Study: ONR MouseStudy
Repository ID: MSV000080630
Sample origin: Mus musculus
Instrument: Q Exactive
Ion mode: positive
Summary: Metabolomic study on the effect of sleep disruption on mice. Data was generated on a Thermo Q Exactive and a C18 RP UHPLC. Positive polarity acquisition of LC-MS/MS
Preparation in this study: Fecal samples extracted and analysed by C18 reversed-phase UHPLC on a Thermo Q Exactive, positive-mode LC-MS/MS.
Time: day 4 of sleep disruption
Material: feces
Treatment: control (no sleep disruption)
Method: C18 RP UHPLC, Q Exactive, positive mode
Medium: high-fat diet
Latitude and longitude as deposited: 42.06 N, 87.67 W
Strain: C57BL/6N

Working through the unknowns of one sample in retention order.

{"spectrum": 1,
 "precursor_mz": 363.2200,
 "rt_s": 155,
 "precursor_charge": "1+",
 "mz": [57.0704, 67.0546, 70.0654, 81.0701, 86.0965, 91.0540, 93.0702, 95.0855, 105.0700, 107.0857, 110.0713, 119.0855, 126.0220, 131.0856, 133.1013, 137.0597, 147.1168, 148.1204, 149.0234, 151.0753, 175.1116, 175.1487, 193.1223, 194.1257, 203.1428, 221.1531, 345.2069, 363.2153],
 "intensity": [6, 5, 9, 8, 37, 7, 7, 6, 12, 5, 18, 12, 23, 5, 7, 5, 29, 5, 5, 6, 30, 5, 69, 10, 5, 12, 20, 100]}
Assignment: Small ions: 147.1168 C11H15+, 133.1013 C10H13+, 131.0856 C10H11+, 119.0855 C9H11+, 107.0857 C8H11+, 105.0700 C8H9+, 95.0855 C7H11+, 93.0702 C7H9+, 91.0540 C7H7+, 86.0965 C5H12N+, 81.0701 C6H9+, 70.0654 C4H8N+, 67.0546 C5H7+, 57.0704 C4H9+. Often a marker: 86.0965 (leucine or isoleucine immonium); isomers are possible. Ranked ion formulas (unconfirmed): C21H32ClN2O+, score 0.16.

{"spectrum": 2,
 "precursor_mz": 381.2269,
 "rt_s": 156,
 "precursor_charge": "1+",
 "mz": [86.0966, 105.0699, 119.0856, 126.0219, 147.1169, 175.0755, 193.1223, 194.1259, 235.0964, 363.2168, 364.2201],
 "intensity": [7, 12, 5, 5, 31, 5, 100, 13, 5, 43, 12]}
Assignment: Neutral losses: H2O to 363.2168. Small ions: 147.1169 C11H15+, 105.0699 C8H9+, 86.0966 C5H12N+. Ranked ion formulas (unconfirmed): C22H29N4O2+, score 0.15.

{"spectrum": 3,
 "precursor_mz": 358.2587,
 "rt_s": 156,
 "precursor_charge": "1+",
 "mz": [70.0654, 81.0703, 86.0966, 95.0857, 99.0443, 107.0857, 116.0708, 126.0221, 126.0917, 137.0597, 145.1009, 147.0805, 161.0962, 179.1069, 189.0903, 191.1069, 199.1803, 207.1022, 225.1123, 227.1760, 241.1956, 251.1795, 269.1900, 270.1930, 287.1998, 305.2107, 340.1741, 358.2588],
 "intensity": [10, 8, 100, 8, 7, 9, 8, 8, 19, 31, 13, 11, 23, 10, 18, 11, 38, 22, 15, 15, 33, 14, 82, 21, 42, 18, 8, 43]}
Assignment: Small ions: 145.1009 C11H13+, 116.0708 C5H10NO2+, 107.0857 C8H11+, 95.0857 C7H11+, 86.0966 C5H12N+, 81.0703 C6H9+, 70.0654 C4H8N+. Often a marker: 86.0966 (leucine or isoleucine immonium); isomers are possible. Ranked ion formulas (unconfirmed): C19H36NO5+, score 0.26.

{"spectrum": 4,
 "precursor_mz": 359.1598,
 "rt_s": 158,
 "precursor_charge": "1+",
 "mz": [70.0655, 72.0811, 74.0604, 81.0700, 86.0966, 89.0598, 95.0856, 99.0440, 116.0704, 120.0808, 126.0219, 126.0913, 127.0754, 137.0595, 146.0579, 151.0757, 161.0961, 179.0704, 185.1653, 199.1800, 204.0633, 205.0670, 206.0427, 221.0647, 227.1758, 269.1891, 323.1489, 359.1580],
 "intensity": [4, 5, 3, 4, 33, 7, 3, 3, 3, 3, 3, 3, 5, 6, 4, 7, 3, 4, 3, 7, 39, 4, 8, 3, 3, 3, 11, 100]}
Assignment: Ion formula probably C17H24N2NaO5+. A better scan would help confirm this. Estimated probability 0.75.
Peak formulas, by exact mass: 70.0655: C4H8N+; 72.0811: C4H10N+; 74.0604: C3H8NO+; 81.0700: C6H9+; 86.0966: C5H12N+; 95.0856: C7H11+; 99.0440: C5H7O2+; 116.0704: C5H10NO2+; 120.0808: C8H10N+; 126.0913: C7H12NO+; 127.0754: C7H11O2+; 137.0595: C8H9O2+; 146.0579: C7H9NNaO+; 151.0757: C9H11O2+; 161.0961: C11H13O+; 179.0704: C10H11O3+; 185.1653: C10H21N2O+; 204.0633: C9H11NNaO3+; 206.0427: C8H9NNaO4+; 359.1580: C17H24N2NaO5+ (precursor)

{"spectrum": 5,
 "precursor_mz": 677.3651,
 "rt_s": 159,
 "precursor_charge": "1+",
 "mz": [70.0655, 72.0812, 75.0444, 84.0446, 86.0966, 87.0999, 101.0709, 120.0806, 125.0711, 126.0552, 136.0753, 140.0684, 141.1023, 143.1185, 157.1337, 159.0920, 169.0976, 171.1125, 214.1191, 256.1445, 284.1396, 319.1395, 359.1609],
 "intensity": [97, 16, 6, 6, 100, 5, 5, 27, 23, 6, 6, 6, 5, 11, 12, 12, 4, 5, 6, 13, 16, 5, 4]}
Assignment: Small ions: 143.1185 C7H15N2O+, 120.0806 C8H10N+, 101.0709 C4H9N2O+, 86.0966 C5H12N+, 84.0446 C4H6NO+, 75.0444 C3H7O2+, 72.0812 C4H10N+, 70.0655 C4H8N+. Often a marker: 120.0806 (phenylalanine immonium), 86.0966 (leucine or isoleucine immonium), 70.0655 (proline immonium); isomers are possible.

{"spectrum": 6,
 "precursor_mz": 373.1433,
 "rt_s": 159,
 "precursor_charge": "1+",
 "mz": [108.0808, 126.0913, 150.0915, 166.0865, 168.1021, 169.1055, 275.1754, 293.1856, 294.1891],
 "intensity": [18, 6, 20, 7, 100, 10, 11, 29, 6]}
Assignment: Neutral losses: SO3 to 293.1856. Small ions: 108.0808 C7H10N+. Ranked ion formulas (unconfirmed): C16H25N2O6S+, score 0.10.

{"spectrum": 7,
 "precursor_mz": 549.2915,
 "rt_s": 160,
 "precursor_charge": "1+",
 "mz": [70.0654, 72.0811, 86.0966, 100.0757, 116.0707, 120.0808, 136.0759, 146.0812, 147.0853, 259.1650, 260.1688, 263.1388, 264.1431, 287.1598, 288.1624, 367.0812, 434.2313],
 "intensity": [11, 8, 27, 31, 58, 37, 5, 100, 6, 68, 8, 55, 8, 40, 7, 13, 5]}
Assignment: C27H41N4O8+; most likely C27H40N4O8 as [M+H]+. No structure assigned. Estimated probability 0.72.
Peak formulas, by exact mass: 70.0654: C4H8N+; 72.0811: C4H10N+; 86.0966: C5H12N+; 100.0757: C5H10NO+; 116.0707: C5H10NO2+; 120.0808: C8H10N+; 136.0759: C8H10NO+; 146.0812: C6H12NO3+; 259.1650: C12H23N2O4+; 263.1388: C14H19N2O3+; 287.1598: C13H23N2O5+

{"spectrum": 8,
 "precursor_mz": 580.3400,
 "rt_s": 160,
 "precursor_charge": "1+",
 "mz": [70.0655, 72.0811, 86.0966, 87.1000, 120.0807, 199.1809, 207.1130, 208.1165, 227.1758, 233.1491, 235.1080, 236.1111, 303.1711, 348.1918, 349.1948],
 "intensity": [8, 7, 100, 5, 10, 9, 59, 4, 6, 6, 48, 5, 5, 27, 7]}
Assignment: Small ions: 120.0807 C8H10N+, 86.0966 C5H12N+, 72.0811 C4H10N+, 70.0655 C4H8N+. Often a marker: 86.0966 (leucine or isoleucine immonium); isomers are possible.

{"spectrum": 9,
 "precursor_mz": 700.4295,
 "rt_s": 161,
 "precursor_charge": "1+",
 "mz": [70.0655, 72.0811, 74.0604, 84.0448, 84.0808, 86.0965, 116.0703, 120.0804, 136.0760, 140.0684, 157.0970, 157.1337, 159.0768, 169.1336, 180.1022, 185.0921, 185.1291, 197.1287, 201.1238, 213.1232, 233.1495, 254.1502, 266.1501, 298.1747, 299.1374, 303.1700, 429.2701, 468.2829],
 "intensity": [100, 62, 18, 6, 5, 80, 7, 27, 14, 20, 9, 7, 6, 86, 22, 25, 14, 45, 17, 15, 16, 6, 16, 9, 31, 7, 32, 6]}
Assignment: Ion formula probably C32H58N7O10+. A better scan would help confirm this. Estimated probability 0.73.
Peak formulas, by exact mass: 70.0655: C4H8N+; 72.0811: C4H10N+; 74.0604: C3H8NO+; 84.0448: C4H6NO+; 84.0808: C5H10N+; 86.0965: C5H12N+; 116.0703: C5H10NO2+; 120.0804: C8H10N+; 136.0760: C8H10NO+; 157.0970: C7H13N2O2+; 157.1337: C8H17N2O+; 159.0768: C6H11N2O3+; 169.1336: C9H17N2O+; 180.1022: C10H14NO2+; 185.0921: C8H13N2O3+; 185.1291: C9H17N2O2+; 197.1287: C10H17N2O2+; 201.1238: C9H17N2O3+; 213.1232: C10H17N2O3+; 254.1502: C12H20N3O3+; 266.1501: C13H20N3O3+; 303.1700: C17H23N2O3+

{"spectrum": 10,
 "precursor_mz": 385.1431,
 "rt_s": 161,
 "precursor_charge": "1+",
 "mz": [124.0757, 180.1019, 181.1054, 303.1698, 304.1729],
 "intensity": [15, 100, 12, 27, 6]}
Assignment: Ranked ion formulas (unconfirmed): C17H25N2O6S+, score 0.24.

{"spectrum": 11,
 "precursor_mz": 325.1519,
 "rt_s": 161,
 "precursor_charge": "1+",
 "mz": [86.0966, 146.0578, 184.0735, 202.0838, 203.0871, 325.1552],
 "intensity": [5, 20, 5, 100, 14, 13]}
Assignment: Ion formula probably C17H22N2NaO3+. A better scan would help confirm this. Estimated probability 0.73.
Peak formulas, by exact mass: 86.0966: C5H12N+; 146.0578: C7H9NNaO+; 184.0735: C10H11NNaO+; 202.0838: C10H13NNaO2+; 325.1552: C17H22N2NaO3+ (precursor)

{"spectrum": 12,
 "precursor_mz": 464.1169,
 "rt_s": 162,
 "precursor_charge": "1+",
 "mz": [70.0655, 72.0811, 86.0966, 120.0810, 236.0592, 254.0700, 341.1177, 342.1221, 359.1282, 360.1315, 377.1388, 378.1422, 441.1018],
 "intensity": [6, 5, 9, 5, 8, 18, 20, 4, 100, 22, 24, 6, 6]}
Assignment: Small ions: 120.0810 C8H10N+, 86.0966 C5H12N+, 72.0811 C4H10N+, 70.0655 C4H8N+.

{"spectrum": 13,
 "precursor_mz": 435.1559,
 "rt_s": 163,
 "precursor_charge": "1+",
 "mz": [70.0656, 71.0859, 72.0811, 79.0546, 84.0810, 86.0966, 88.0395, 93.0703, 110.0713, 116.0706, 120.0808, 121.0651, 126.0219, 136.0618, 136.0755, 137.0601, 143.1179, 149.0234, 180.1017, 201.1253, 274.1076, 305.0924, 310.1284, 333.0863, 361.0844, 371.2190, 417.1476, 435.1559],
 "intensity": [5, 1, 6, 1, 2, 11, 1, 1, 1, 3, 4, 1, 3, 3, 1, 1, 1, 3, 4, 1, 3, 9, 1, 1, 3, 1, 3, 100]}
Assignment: C19H28N2NaO6S+; most likely C19H28N2O6S as [M+Na]+. No structure assigned. A better scan would help confirm this. Estimated probability 0.83.
Peak formulas, by exact mass: 70.0656: C4H8N+; 71.0859: C5H11+; 72.0811: C4H10N+; 79.0546: C6H7+; 84.0810: C5H10N+; 86.0966: C5H12N+; 88.0395: C3H6NO2+; 93.0703: C7H9+; 116.0706: C5H10NO2+; 120.0808: C8H10N+; 121.0651: C8H9O+; 126.0219: C2H8NO3S+; 136.0755: C8H10NO+; 137.0601: C8H9O2+; 143.1179: C7H15N2O+; 149.0234: C8H5O3+; 180.1017: C10H14NO2+; 201.1253: C12H18NaO+; 305.0924: C13H18N2NaO3S+; 333.0863: C14H18N2NaO4S+; 361.0844: C15H18N2NaO5S+ loss of C4H10O; 417.1476: C19H26N2NaO5S+ loss of H2O; 435.1559: C19H28N2NaO6S+ (precursor)
Possible structures for C19H28N2O6S [M+Na]+ (probability): CC(C)(CO)C(O)C(=O)NCCC(=O)NCCSC(=O)C(O)c1ccccc1 (in silico) 13%; CC(C)(CO)C(O)C(=O)NCCC(=O)NCCSC(=O)Cc1ccc(O)cc1 (in silico) 4%; not listed 83%

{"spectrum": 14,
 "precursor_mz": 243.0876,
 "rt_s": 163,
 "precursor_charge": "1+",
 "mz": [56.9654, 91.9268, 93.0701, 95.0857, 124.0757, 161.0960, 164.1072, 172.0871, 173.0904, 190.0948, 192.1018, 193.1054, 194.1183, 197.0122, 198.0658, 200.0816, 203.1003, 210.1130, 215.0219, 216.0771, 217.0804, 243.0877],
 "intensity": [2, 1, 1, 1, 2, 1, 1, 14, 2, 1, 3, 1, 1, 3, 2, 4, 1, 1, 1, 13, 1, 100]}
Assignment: Likely lumichrome, Cc1cc2nc3[nH]c(=O)[nH]c(=O)c3nc2cc1C (C12H10N4O2, [M+H]+). Class: Pteridines and derivatives. Estimated probability 0.87.
Peak formulas, by exact mass: 172.0871: C10H10N3+ loss of C2HNO2; 198.0658: C11H8N3O+ loss of CH3NO; 200.0816: C11H10N3O+ loss of HNCO; 216.0771: C11H10N3O2+ loss of HCN; 243.0877: C12H11N4O2+ (precursor)
Possible structures for C12H10N4O2 [M+H]+ (probability): lumichrome, Cc1cc2nc3[nH]c(=O)[nH]c(=O)c3nc2cc1C 87%; not listed 13%

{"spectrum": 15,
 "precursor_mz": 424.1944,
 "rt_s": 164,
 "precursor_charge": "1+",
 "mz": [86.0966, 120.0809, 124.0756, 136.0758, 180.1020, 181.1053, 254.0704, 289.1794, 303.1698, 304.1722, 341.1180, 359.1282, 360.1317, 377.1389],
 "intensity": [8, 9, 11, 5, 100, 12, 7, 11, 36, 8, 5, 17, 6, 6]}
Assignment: Small ions: 120.0809 C8H10N+, 86.0966 C5H12N+.

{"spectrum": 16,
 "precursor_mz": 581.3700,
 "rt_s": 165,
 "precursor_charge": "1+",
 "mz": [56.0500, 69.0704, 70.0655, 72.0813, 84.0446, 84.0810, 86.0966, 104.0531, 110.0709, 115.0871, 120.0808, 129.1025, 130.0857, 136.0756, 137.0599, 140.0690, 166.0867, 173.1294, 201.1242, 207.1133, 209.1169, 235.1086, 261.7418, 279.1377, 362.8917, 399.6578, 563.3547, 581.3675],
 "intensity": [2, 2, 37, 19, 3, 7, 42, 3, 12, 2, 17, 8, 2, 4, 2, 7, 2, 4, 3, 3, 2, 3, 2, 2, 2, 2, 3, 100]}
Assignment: Ion formula probably C28H49N6O7+. Another ion of the same compound would help confirm this. Estimated probability 0.65.
Peak formulas, by exact mass: 56.0500: C3H6N+; 69.0704: C5H9+; 70.0655: C4H8N+; 72.0813: C4H10N+; 84.0446: C4H6NO+; 84.0810: C5H10N+; 86.0966: C5H12N+; 110.0709: C5H8N3+; 115.0871: C5H11N2O+; 120.0808: C8H10N+; 129.1025: C6H13N2O+; 130.0857: C6H12NO2+; 136.0756: C8H10NO+; 137.0599: C8H9O2+; 140.0690: C5H8N4O+•; 166.0867: C9H12NO2+; 173.1294: C8H17N2O2+; 201.1242: C9H17N2O3+; 207.1133: C11H15N2O2+; 209.1169: C12H17O3+; 235.1086: C12H15N2O3+; 279.1377: C19H19O2+; 563.3547: C28H47N6O6+ loss of H2O; 581.3675: C28H49N6O7+ (precursor)

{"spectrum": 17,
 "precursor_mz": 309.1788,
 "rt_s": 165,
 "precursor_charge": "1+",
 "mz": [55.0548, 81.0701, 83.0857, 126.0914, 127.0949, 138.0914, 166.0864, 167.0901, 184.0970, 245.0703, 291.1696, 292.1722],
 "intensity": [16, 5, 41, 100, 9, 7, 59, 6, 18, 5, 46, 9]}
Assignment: Ion formula probably C16H25N2O4+. This spectrum alone may not be enough to confirm it. Estimated probability 0.67.
Peak formulas, by exact mass: 55.0548: C4H7+; 81.0701: C6H9+; 83.0857: C6H11+; 126.0914: C7H12NO+; 138.0914: C8H12NO+; 166.0864: C9H12NO2+; 184.0970: C9H14NO3+; 291.1696: C16H23N2O3+ loss of H2O

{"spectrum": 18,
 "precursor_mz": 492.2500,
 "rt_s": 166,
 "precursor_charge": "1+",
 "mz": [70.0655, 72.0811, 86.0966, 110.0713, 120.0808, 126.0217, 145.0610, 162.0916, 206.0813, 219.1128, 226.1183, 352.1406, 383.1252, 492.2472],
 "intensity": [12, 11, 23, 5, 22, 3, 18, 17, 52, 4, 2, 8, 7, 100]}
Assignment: Small ions: 120.0808 C8H10N+, 86.0966 C5H12N+, 72.0811 C4H10N+, 70.0655 C4H8N+. Often a marker: 120.0808 (phenylalanine immonium), 86.0966 (leucine or isoleucine immonium), 70.0655 (proline immonium); isomers are possible.

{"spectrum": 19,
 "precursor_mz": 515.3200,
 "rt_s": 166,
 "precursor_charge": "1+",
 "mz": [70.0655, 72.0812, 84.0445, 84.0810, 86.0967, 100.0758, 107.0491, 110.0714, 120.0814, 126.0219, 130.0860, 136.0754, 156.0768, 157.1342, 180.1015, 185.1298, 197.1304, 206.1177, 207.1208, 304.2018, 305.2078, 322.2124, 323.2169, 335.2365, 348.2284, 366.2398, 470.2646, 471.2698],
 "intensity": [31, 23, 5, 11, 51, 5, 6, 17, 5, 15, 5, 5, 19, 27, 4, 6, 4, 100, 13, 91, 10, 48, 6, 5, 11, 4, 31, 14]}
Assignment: Ion formula probably C23H43N6O7+. This spectrum alone may not be enough to confirm it. Estimated probability 0.53.
Peak formulas, by exact mass: 70.0655: C4H8N+; 72.0812: C4H10N+; 84.0445: C4H6NO+; 84.0810: C5H10N+; 86.0967: C5H12N+; 100.0758: C5H10NO+; 107.0491: C7H7O+; 110.0714: C5H8N3+; 120.0814: C8H10N+; 130.0860: C6H12NO2+; 136.0754: C8H10NO+; 156.0768: C6H10N3O2+; 157.1342: C8H17N2O+; 180.1015: C10H14NO2+; 185.1298: C9H17N2O2+; 206.1177: C12H16NO2+; 304.2018: C17H26N3O2+; 322.2124: C17H28N3O3+; 348.2284: C19H30N3O3+; 366.2398: C19H32N3O4+
